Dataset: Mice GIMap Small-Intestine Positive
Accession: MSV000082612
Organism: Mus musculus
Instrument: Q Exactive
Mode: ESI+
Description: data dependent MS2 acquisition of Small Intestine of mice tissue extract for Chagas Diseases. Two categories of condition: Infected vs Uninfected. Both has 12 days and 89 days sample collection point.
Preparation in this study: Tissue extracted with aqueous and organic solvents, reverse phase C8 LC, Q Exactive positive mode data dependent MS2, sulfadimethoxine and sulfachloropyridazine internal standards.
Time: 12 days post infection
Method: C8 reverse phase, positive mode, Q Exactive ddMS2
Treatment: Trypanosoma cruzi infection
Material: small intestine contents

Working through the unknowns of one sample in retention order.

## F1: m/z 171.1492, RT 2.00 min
{"ms2": [[55.0546, 3584, "C4H7+"], [69.0700, 1560, "C5H9+"], [70.0652, 797, "C4H8N+"], [72.0444, 8311, "C3H6NO+"], [72.0808, 10000, "C4H10N+"], [83.0855, 2512, "C6H11+"], [84.0444, 2045, "C4H6NO+"], [86.0964, 5425, "C5H12N+"], [89.0709, 7158, "C3H9N2O+"], [97.1013, 809, "C7H13+"], [98.0965, 2258, "C6H12N+"], [126.0913, 2224, "C7H12NO+"], [143.1178, 2576, "C7H15N2O+"], [171.1491, 8394, "precursor"]]}
-> Likely formula C9H18N2O ([M+H]+, ion C9H19N2O+). Estimated probability 0.87.
Structure candidates for C9H18N2O [M+H]+, most likely first: 3-Cyclohexyl-1,1-dimethylurea, CN(C)C(=O)NC1CCCCC1: 0.15 | [(E)-hex-2-enyl] N,N-dimethylcarbamimidate, CCCC=CCOC(=N)N(C)C: 0.04 | something else: 0.81

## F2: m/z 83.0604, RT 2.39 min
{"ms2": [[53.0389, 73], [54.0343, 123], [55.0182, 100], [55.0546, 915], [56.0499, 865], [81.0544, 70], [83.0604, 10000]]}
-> Likely formula C4H6N2 ([M+H]+, ion C4H7N2+).

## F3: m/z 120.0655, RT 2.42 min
{"ms2": [[53.0390, 240], [56.0498, 6203, "C3H6N+"], [57.0338, 333], [60.0447, 513, "C2H6NO+"], [72.0807, 249], [74.0601, 9488, "C3H8NO+"], [84.0444, 460, "C4H6NO+"], [91.0543, 970], [92.0494, 315], [93.0699, 2329], [95.0492, 282], [102.0550, 2297, "C4H8NO2+"], [103.0542, 10000], [118.0650, 275]]}
-> Likely formula C4H9NO3 ([M+H]+, ion C4H10NO3+). Class: Carboxylic acids and derivatives. Estimated probability 0.97.
Structure candidates for C4H9NO3 [M+H]+, most likely first: threonine, CC(O)C(N)C(=O)O: 0.44 | O=C(O)CNCCO: 0.07 | something else: 0.49

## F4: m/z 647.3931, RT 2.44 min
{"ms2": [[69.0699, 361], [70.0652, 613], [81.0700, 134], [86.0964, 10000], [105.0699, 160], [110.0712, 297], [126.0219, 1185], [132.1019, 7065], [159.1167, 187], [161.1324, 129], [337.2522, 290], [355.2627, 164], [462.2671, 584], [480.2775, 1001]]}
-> Small ions: 132.1019 C6H14NO2+, 86.0964 C5H12N+, 70.0652 C4H8N+. No confident formula. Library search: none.

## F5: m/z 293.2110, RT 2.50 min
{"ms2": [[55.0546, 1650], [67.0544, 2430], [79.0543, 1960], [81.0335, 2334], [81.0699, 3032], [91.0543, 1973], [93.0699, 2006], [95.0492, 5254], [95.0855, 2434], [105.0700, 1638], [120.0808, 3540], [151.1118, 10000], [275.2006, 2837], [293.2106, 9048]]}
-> Mass differences fit H2O to 275.2006. Small ions: 151.1118 C10H15O+, 105.0700 C8H9+, 95.0855 C7H11+, 95.0492 C6H7O+, 93.0699 C7H9+, 91.0543 C7H7+, 81.0699 C6H9+, 81.0335 C5H5O+, 79.0543 C6H7+, 67.0544 C5H7+, 55.0546 C4H7+. No confident formula. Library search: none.

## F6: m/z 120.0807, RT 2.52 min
{"ms2": [[53.0389, 132], [56.0498, 3088, "C3H6N+"], [57.0338, 164], [60.0447, 220], [72.0807, 94], [74.0601, 5015], [84.0444, 217], [91.0543, 414, "C7H7+"], [92.0495, 165], [93.0699, 1039, "C7H9+"], [95.0492, 128], [102.0550, 1196], [103.0542, 4292, "C8H7+"], [120.0808, 10000, "precursor"]]}
-> The ion is C8H10N+. Estimated probability 1.00.

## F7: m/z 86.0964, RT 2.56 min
{"ms2": [[53.0025, 333], [56.0497, 107], [57.0577, 637], [58.0654, 560, "C3H8N+"], [67.0545, 83], [68.0496, 213], [69.0337, 894], [69.0700, 2757, "C5H9+"], [86.0964, 10000, "precursor"]]}
-> Likely formula C5H11N ([M+H]+, ion C5H12N+). Estimated probability 0.80.
Structure candidates for C5H11N [M+H]+, most likely first: pentan-2-imine, CCCC(C)=N: 0.05 | Piperidine, C1CCNCC1: 0.05 | something else: 0.90

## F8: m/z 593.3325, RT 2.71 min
{"ms2": [[124.0757, 2000, "C7H10NO+"], [136.0757, 1462, "C8H10NO+"], [164.0705, 1625, "C9H10NO2+"], [180.1018, 10000, "C10H14NO2+"], [211.1229, 1334, "C14H15N2+"], [212.1307, 905], [225.1385, 975, "C15H17N2+"], [271.1439, 886, "C16H19N2O2+"], [285.1596, 3386, "C17H21N2O2+"], [303.1700, 5142, "C17H23N2O3+"], [343.1649, 4229, "C19H23N2O4+"], [344.1725, 7637, "C19H24N2O4+•"], [468.2486, 1392, "C26H34N3O5+"], [593.3323, 3491, "precursor"]]}
-> [M+H]+ of C33H44N4O6; best candidate, uncertain: Urobilinogen, CCC1=C(C)C(Cc2[nH]c(Cc3[nH]c(CC4NC(=O)C(C)=C4CC)c(C)c3CCC(=O)O)c(CCC(=O)O)c2C)NC1=O. Class: Tetrapyrroles and derivatives. Estimated probability 0.69.
Structure candidates for C33H44N4O6 [M+H]+, most likely first: Urobilinogen, CCC1=C(C)C(Cc2[nH]c(Cc3[nH]c(CC4NC(=O)C(C)=C4CC)c(C)c3CCC(=O)O)c(CCC(=O)O)c2C)NC1=O: 0.69 | CCC1=C(C)C(Cc2[nH]c(Cc3[nH]c(CC4NC(=O)C(CC)=C4C)c(C)c3CCC(=O)O)c(CCC(=O)O)c2C)NC1=O: 0.06 | something else: 0.25

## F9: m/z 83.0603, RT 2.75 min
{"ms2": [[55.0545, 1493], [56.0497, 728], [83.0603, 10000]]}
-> Likely formula C4H6N2 ([M+H]+, ion C4H7N2+).

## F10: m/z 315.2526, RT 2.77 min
{"ms2": [[55.0546, 2043, "C4H7+"], [67.0544, 6973, "C5H7+"], [69.0700, 2480, "C5H9+"], [79.0543, 2094, "C6H7+"], [81.0699, 9116, "C6H9+"], [93.0699, 2681, "C7H9+"], [95.0855, 8027, "C7H11+"], [107.0855, 1980, "C8H11+"], [109.1012, 4163, "C8H13+"], [121.1011, 1797, "C9H13+"], [123.1168, 1874, "C9H15+"], [261.2213, 2367, "C18H29O+"], [279.2318, 10000, "C18H31O2+"], [297.2422, 2334, "C18H33O3+"]]}
-> Tentatively the lipid FA 18:1;O2 (C18H34O4, [M+H]+). Estimated probability 0.54.

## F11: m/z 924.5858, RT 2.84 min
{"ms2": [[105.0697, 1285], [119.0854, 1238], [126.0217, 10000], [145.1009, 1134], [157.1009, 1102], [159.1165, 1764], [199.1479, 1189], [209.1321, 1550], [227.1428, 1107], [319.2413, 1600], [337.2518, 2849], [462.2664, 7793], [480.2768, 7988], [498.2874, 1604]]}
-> Small ions: 159.1165 C12H15+, 157.1009 C12H13+, 145.1009 C11H13+, 119.0854 C9H11+, 105.0697 C8H9+. No confident formula. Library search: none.

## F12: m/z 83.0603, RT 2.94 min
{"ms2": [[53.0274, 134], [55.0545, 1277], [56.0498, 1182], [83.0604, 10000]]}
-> Likely formula C4H6N2 ([M+H]+, ion C4H7N2+).

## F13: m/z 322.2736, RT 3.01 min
{"ms2": [[55.0546, 423, "C4H7+"], [62.0603, 10000, "C2H8NO+"], [67.0544, 1464, "C5H7+"], [69.0699, 388], [79.0542, 947, "C6H7+"], [81.0699, 1564, "C6H9+"], [91.0542, 420, "C7H7+"], [93.0699, 1075, "C7H9+"], [95.0855, 1237, "C7H11+"], [107.0855, 575, "C8H11+"], [109.1012, 517, "C8H13+"], [121.1012, 485, "C9H13+"], [261.2213, 381], [322.2746, 1346, "precursor"]]}
-> Tentatively the lipid NAE 18:3 (C20H35NO2, [M+H]+). Estimated probability 0.98.

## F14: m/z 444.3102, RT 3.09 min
{"ms2": [[67.0543, 931, "C5H7+"], [81.0699, 939, "C6H9+"], [91.0542, 1479, "C7H7+"], [93.0699, 322], [95.0855, 779, "C7H11+"], [109.1012, 305], [119.0492, 1969, "C8H7O+"], [123.0440, 2089, "C7H7O2+"], [136.0757, 10000, "C8H10NO+"], [147.0440, 979, "C9H7O2+"], [165.0546, 4646, "C9H9O3+"], [182.0812, 8159, "C9H12NO3+"], [398.3052, 467, "C26H40NO2+"], [444.3106, 338, "precursor"]]}
-> Tentatively the lipid FA 18:2 amide of tyrosine (C27H41NO4, [M+H]+). Estimated probability 0.60.

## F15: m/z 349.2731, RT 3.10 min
{"ms2": [[55.0546, 417, "C4H7+"], [67.0543, 406, "C5H7+"], [69.0700, 743, "C5H9+"], [81.0699, 786, "C6H9+"], [93.0699, 442, "C7H9+"], [95.0855, 657, "C7H11+"], [107.0855, 465, "C8H11+"], [109.0648, 1229, "C7H9O+"], [119.0855, 345, "C9H11+"], [123.0804, 4746, "C8H11O+"], [135.0804, 387, "C9H11O+"], [179.1430, 4729, "C12H19O+"], [293.2112, 991, "C18H29O3+"], [349.2734, 10000, "precursor"]]}
-> Tentatively 12,15-Epoxy-13,14-dimethyleicosa-10,12,14-trienoic acid, CCCCCc1oc(C=CCCCCCCCCC(=O)O)c(C)c1C or a related isomer (C22H36O3, [M+H]+). Class: Fatty Acyls. Estimated probability 0.54.
Structure candidates for C22H36O3 [M+H]+, most likely first: 12,15-Epoxy-13,14-dimethyleicosa-10,12,14-trienoic acid, CCCCCc1oc(C=CCCCCCCCCC(=O)O)c(C)c1C: 0.54 | something else: 0.46

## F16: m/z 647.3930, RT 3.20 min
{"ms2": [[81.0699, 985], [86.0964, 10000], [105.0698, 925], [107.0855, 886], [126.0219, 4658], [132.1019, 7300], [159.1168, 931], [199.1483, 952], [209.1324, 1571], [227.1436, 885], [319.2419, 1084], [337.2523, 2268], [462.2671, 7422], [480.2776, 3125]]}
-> Small ions: 159.1168 C12H15+, 132.1019 C6H14NO2+, 107.0855 C8H11+, 105.0698 C8H9+, 86.0964 C5H12N+, 81.0699 C6H9+. No confident formula. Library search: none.

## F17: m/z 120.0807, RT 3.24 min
{"ms2": [[53.0389, 86], [56.0498, 2996, "C3H6N+"], [57.0339, 184], [60.0447, 111], [72.0807, 127], [74.0600, 4792], [84.0443, 241], [91.0542, 440, "C7H7+"], [93.0698, 948, "C7H9+"], [95.0489, 86], [102.0549, 1171], [103.0542, 4592, "C8H7+"], [118.0650, 124], [120.0807, 10000, "precursor"]]}
-> The ion is C8H10N+. Possibly formed in the source. Estimated probability 1.00.

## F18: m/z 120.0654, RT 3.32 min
{"ms2": [[53.0389, 157], [56.0498, 6466, "C3H6N+"], [57.0338, 273], [60.0445, 160], [72.0809, 220], [74.0600, 9980, "C3H8NO+"], [77.0385, 156], [84.0445, 328], [91.0543, 978], [93.0699, 1959], [95.0490, 248], [102.0549, 2250, "C4H8NO2+"], [103.0542, 10000], [118.0652, 186]]}
-> Likely formula C4H9NO3 ([M+H]+, ion C4H10NO3+). Class: Carboxylic acids and derivatives. Estimated probability 0.98.
Structure candidates for C4H9NO3 [M+H]+, most likely first: threonine, CC(O)C(N)C(=O)O: 0.44 | O=C(O)CNCCO: 0.07 | something else: 0.49

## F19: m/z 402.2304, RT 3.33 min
{"ms2": [[67.0543, 3538, "C5H7+"], [79.0542, 2240, "C6H7+"], [81.0699, 3674, "C6H9+"], [91.0542, 1630, "C7H7+"], [93.0699, 2686, "C7H9+"], [95.0855, 2847, "C7H11+"], [107.0854, 1538, "C8H11+"], [120.0808, 2666, "C8H10N+"], [121.1011, 2219, "C9H13+"], [126.0219, 5537, "C2H8NO3S+"], [135.1169, 1554, "C10H15+"], [166.0861, 1559, "C9H12NO2+"], [277.2162, 10000, "C18H29O2+"], [402.2304, 3955, "precursor"]]}
-> Tentatively the lipid FA 18:3;O amide of taurine (C20H35NO5S, [M+H]+). Estimated probability 0.61.

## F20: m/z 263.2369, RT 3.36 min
{"ms2": [[67.0543, 5615, "C5H7+"], [69.0699, 1434, "C5H9+"], [79.0542, 1488, "C6H7+"], [81.0699, 7354, "C6H9+"], [91.0542, 1309, "C7H7+"], [93.0698, 2244, "C7H9+"], [95.0855, 6655, "C7H11+"], [107.0856, 1489, "C8H11+"], [109.1012, 3538, "C8H13+"], [119.0855, 1390, "C9H11+"], [121.1011, 1599, "C9H13+"], [123.1168, 1332, "C9H15+"], [245.2263, 3455, "C18H29+"], [263.2368, 10000, "precursor"]]}
-> The ion is C18H31O+. Class: Fatty Acyls. Estimated probability 1.00.

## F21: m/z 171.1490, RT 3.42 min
{"ms2": [[55.0546, 939, "C4H7+"], [56.0498, 312], [69.0699, 170], [72.0444, 3770, "C3H6NO+"], [72.0808, 739, "C4H10N+"], [83.0855, 1042, "C6H11+"], [84.0444, 10000, "C4H6NO+"], [86.0964, 431, "C5H12N+"], [89.0709, 3257, "C3H9N2O+"], [98.0964, 291], [126.0914, 341], [130.0499, 7539], [143.1178, 186], [171.1491, 3977, "precursor"]]}
-> Likely formula C9H18N2O ([M+H]+, ion C9H19N2O+). Estimated probability 0.79.

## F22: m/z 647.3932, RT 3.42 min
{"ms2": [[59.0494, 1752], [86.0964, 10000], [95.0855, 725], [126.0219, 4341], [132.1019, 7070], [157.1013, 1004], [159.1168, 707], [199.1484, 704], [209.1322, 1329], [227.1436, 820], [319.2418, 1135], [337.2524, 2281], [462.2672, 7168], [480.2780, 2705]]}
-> Small ions: 159.1168 C12H15+, 157.1013 C12H13+, 132.1019 C6H14NO2+, 95.0855 C7H11+, 86.0964 C5H12N+, 59.0494 C3H7O+. No confident formula. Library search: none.

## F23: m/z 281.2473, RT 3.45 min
{"ms2": [[55.0546, 5361, "C4H7+"], [57.0702, 2482, "C4H9+"], [58.9953, 3865], [67.0543, 4014, "C5H7+"], [69.0700, 8140, "C5H9+"], [81.0699, 6074, "C6H9+"], [83.0855, 5845, "C6H11+"], [95.0856, 5425, "C7H11+"], [97.1012, 5322, "C7H13+"], [109.1013, 3372, "C8H13+"], [177.0118, 2952], [234.9994, 10000], [245.2263, 3276, "C18H29+"], [263.2368, 2981, "C18H31O+"]]}
-> The ion is C18H33O2+. Class: Fatty Acyls. Estimated probability 1.00.

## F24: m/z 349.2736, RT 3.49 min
{"ms2": [[55.0546, 499, "C4H7+"], [57.0702, 451, "C4H9+"], [67.0544, 540, "C5H7+"], [69.0699, 986, "C5H9+"], [81.0699, 909, "C6H9+"], [93.0700, 444, "C7H9+"], [95.0855, 762, "C7H11+"], [107.0854, 496, "C8H11+"], [109.0648, 1284, "C7H9O+"], [123.0804, 4495, "C8H11O+"], [179.1430, 5029, "C12H19O+"], [293.2113, 1089, "C18H29O3+"], [331.1914, 445], [349.2734, 10000, "precursor"]]}
-> Tentatively 12,15-Epoxy-13,14-dimethyleicosa-10,12,14-trienoic acid, CCCCCc1oc(C=CCCCCCCCCC(=O)O)c(C)c1C or a related isomer (C22H36O3, [M+H]+). Class: Fatty Acyls. Estimated probability 0.54.
Structure candidates for C22H36O3 [M+H]+, most likely first: 12,15-Epoxy-13,14-dimethyleicosa-10,12,14-trienoic acid, CCCCCc1oc(C=CCCCCCCCCC(=O)O)c(C)c1C: 0.54 | something else: 0.46

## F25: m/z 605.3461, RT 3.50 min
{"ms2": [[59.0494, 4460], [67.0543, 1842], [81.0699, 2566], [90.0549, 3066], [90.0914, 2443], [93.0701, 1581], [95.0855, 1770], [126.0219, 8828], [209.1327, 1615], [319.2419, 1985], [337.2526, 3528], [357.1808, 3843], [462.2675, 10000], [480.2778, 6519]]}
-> Small ions: 95.0855 C7H11+, 93.0701 C7H9+, 90.0914 C4H12NO+, 90.0549 C3H8NO2+, 81.0699 C6H9+, 67.0543 C5H7+, 59.0494 C3H7O+. No confident formula. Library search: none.

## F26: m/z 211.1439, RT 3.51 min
{"ms2": [[55.0546, 985, "C4H7+"], [67.0544, 762, "C5H7+"], [69.0699, 844, "C5H9+"], [70.0652, 5708, "C4H8N+"], [72.0807, 1132, "C4H10N+"], [81.0698, 967, "C6H9+"], [84.0444, 958, "C4H6NO+"], [86.0964, 6040, "C5H12N+"], [95.0855, 1399, "C7H11+"], [98.0601, 2681, "C5H8NO+"], [183.1131, 951, "C9H15N2O2+"], [183.1496, 1084, "C10H19N2O+"], [193.9733, 1602], [211.1443, 10000, "precursor"]]}
-> [M+H]+ of C11H18N2O2; probably Cyclo(proline-leucine), CC(C)CC1NC(=O)C2CCCN2C1=O or a near isomer. Class: Carboxylic acids and derivatives. Estimated probability 0.85.
Structure candidates for C11H18N2O2 [M+H]+, most likely first: Cyclo(proline-leucine), CC(C)CC1NC(=O)C2CCCN2C1=O: 0.35 | something else: 0.65

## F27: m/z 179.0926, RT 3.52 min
{"ms2": [[67.0544, 2348, "C5H7+"], [68.0495, 1500, "C4H6N+"], [76.0216, 3319], [81.0698, 3457, "C6H9+"], [91.0542, 1603], [95.0602, 4518, "C5H7N2+"], [95.0855, 2862], [110.0712, 1885, "C5H8N3+"], [119.0853, 1798], [133.1010, 1584], [137.0821, 10000, "C6H9N4+"], [147.0440, 2381], [164.0400, 1448], [179.0925, 3694, "precursor"]]}
-> Likely formula C8H10N4O ([M+H]+, ion C8H11N4O+). Estimated probability 0.80.

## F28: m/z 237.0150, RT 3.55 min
{"ms2": [[61.0109, 5889, "C2H5S+"], [81.0699, 281], [86.0059, 1591, "C3H4NS+"], [93.0699, 192], [95.0856, 109], [110.0717, 176], [120.0807, 221], [121.1014, 107], [152.0164, 3665, "C7H6NOS+"], [164.0163, 168], [177.0116, 7759, "C8H5N2OS+"], [191.0275, 728, "C9H7N2OS+"], [193.9728, 414], [237.0152, 10000, "precursor"]]}
-> [M+H]+ of C10H8N2OS2; best candidate, uncertain: 2-(4,5-dihydro-1,3-thiazol-2-yl)-1,3-benzothiazol-6-ol, Oc1ccc2nc(C3=NCCS3)sc2c1. Class: Benzothiazoles. Estimated probability 0.52.
Structure candidates for C10H8N2OS2 [M+H]+, most likely first: 2-(4,5-dihydro-1,3-thiazol-2-yl)-1,3-benzothiazol-6-ol, Oc1ccc2nc(C3=NCCS3)sc2c1: 0.52 | 2-(4,5-dihydro-1,3-thiazol-2-yl)-1,2-benzothiazol-3-one, O=c1c2ccccc2sn1C1=NCCS1: 0.04 | 2-(4,5-dihydro-1,3-thiazol-2-yl)-1,3-benzothiazol-4-ol, Oc1cccc2sc(C3=NCCS3)nc12: 0.04 | something else: 0.40

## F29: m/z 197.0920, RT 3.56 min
{"ms2": [[55.0545, 1271, "C4H7+"], [69.0699, 1366, "C5H9+"], [70.0652, 7612, "C4H8N+"], [72.0444, 982, "C3H6NO+"], [72.0808, 2634, "C4H10N+"], [74.0965, 10000], [83.0855, 1461, "C6H11+"], [84.0808, 1110, "C5H10N+"], [86.0964, 2496], [93.0699, 1002, "C7H9+"], [100.0757, 3230, "C5H10NO+"], [125.0709, 3162, "C6H9N2O+"], [153.1023, 5020, "C8H13N2O+"], [181.0974, 3499]]}
-> Likely formula C9H12N2O3 ([M+H]+, ion C9H13N2O3+). Estimated probability 0.76.
